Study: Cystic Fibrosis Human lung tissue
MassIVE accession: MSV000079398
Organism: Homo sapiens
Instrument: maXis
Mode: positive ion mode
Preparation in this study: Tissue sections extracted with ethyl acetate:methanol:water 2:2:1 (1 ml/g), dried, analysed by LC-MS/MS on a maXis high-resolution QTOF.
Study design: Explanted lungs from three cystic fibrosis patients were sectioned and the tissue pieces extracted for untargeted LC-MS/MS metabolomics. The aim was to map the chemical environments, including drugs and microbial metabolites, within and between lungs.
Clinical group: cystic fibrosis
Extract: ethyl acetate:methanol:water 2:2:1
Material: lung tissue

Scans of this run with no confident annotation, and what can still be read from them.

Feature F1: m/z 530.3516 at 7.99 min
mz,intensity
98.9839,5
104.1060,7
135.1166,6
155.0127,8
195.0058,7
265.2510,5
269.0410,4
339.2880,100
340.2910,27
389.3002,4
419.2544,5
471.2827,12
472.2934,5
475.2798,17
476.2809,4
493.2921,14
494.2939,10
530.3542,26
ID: Low-mass fragments fit 135.1166 C10H15+, 104.1060 C5H14NO+. No formula scored well. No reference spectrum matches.

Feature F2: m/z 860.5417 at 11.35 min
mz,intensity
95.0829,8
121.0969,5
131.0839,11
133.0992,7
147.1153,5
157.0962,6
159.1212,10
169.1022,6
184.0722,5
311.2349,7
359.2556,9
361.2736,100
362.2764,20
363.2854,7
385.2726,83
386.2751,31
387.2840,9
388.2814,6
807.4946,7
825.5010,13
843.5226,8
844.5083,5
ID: Mass differences fit H2O + NH3 to 825.5010. Ion formula probably C48H79NO10P+.

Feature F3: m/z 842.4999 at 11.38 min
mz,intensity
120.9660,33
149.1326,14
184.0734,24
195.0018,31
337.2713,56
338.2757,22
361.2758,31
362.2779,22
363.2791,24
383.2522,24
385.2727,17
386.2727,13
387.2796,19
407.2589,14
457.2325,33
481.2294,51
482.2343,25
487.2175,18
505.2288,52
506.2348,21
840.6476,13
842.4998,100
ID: Low-mass fragments fit 149.1326 C11H17+. No formula scored well. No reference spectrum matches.

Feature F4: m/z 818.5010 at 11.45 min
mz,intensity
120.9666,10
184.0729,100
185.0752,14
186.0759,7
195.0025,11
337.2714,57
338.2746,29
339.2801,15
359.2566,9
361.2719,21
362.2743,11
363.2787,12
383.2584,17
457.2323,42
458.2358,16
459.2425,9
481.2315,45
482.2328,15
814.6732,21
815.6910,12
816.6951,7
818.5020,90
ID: No formula scored well. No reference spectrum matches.

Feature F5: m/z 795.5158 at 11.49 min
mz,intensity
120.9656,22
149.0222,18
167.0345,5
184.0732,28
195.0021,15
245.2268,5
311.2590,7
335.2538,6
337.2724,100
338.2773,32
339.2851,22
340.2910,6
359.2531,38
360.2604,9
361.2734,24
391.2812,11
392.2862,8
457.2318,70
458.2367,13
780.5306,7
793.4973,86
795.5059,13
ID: Ion formula probably C42H77NaO10P+.

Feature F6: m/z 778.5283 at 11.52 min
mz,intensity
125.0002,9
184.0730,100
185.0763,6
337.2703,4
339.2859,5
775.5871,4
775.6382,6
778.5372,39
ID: Ion formula probably C42H78NNaO8P+. Another ion of the same compound would help confirm this. Confidence 0.54.

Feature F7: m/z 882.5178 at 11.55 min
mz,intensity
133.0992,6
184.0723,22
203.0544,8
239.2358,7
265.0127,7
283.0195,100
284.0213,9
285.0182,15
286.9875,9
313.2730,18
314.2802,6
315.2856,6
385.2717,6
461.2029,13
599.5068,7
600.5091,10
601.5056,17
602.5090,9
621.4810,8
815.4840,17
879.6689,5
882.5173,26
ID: Ion formula probably C48H78NNaO10P+. Another ion of the same compound would help confirm this. Confidence 0.63.

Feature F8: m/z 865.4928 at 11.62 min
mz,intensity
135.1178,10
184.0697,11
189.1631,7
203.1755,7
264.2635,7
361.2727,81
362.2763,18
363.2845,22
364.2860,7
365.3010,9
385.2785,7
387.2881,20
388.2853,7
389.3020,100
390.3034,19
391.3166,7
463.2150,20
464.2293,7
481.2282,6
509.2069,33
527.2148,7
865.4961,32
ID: Ion formula probably C48H75NaO10P+.

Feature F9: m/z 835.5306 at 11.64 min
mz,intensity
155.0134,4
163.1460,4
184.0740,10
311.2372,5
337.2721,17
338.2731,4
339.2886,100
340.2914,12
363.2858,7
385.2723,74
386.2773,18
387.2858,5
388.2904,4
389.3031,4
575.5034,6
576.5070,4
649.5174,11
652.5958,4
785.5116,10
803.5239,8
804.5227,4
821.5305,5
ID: Ion formula probably C43H80O13P+. Confidence 0.68.

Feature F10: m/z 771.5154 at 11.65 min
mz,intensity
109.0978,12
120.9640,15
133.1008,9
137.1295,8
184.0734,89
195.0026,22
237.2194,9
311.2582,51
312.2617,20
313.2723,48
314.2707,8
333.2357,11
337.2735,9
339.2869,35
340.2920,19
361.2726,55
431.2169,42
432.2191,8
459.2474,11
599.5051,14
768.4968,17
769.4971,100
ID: Low-mass fragments fit 133.1008 C10H13+. No formula scored well. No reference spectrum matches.

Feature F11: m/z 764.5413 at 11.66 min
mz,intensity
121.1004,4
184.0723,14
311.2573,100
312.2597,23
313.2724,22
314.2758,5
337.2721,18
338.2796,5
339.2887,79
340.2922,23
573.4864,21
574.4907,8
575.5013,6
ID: Ion formula probably C40H79NO10P+.

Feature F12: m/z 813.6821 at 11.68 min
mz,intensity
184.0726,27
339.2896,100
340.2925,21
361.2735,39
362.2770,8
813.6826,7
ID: Likely the lipid SM 42:2;O2 (C47H93N2O6P, [M+H]+). Confidence 0.86.

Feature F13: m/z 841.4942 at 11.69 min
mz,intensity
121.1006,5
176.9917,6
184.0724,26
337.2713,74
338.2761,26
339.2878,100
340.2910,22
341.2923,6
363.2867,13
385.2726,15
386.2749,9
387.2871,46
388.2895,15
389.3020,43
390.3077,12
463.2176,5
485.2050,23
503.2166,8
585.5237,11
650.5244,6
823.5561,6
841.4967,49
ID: Ion formula probably C46H75NaO10P+.

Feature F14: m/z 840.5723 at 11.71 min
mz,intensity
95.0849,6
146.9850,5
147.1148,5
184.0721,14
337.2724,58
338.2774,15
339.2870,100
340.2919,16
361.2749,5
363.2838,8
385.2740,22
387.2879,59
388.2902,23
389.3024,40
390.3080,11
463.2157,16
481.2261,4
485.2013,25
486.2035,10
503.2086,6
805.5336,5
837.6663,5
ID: Ion formula probably C46H81NO10P+. What was isolated is the M+2 isotope of that ion. Confidence 0.51.

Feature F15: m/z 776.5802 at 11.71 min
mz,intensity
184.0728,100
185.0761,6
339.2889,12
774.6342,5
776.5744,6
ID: Ion formula probably C42H83NO9P+. Another ion of the same compound would help confirm this. Confidence 0.64.

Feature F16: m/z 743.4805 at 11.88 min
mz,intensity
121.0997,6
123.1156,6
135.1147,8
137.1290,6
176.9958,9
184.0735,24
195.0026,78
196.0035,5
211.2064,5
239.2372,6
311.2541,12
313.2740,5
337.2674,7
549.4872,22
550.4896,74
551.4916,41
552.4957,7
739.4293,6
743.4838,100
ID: Candidate ion formulas, none certain: C38H73NaO10P+ (score 0.11, explains 96%). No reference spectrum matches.

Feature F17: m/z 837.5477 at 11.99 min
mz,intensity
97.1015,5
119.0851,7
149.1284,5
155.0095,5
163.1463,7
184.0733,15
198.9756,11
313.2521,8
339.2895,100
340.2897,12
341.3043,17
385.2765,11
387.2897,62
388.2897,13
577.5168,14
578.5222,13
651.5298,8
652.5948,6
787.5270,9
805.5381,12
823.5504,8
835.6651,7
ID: Likely formula C43H81O13P ([M+H]+, ion C43H82O13P+). Confidence 0.72.

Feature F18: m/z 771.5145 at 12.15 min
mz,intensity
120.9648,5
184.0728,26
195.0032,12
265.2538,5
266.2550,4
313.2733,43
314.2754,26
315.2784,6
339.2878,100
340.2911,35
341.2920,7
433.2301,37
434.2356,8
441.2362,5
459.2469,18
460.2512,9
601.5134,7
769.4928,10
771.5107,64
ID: Ion formula probably C42H76O10P+.

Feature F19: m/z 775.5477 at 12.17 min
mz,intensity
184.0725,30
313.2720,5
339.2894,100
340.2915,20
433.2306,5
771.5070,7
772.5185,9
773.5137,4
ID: Ion formula probably C42H80O10P+. Another ion of the same compound would help confirm this. Confidence 0.67.

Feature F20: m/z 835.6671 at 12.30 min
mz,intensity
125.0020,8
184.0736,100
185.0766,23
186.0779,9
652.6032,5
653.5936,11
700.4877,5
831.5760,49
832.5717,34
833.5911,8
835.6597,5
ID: Likely formula C49H91N2O6P ([M+H]+, ion C49H92N2O6P+).

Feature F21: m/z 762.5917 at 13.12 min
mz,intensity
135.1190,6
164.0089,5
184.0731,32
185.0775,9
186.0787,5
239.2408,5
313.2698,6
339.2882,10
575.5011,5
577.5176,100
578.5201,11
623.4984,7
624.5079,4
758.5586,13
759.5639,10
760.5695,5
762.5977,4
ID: Ion formula probably C42H83NO8P+. What was isolated is the M+2 isotope of that ion. Confidence 0.57.

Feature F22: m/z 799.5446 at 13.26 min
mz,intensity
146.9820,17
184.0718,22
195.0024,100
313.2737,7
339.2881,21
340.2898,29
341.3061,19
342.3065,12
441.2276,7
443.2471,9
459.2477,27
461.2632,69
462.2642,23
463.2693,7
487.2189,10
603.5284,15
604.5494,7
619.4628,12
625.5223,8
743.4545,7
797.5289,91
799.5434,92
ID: Ion formula probably C42H81NaO10P+. Confidence 0.57.
